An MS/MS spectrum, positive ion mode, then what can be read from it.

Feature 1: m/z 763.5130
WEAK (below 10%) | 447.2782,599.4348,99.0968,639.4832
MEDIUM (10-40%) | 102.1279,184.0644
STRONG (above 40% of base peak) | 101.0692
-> Best ion formula, uncertain: C42H77NaO8P+. This ion alone may not settle the call. Much of the strong signal is not assigned to this ion. Observed at 11.8 min.

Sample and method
Source: Mus musculus
Acquired on: maXis
Study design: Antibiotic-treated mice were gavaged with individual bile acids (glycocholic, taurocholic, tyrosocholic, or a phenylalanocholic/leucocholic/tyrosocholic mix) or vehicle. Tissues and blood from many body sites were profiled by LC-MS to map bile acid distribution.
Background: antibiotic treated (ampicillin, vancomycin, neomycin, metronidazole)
Extract: methanol-water (7:3)
Treatment: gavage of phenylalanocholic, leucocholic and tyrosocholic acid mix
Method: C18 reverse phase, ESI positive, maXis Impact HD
Health: healthy
Material: stomach
Data set: Antibiotic Mice All Tissue
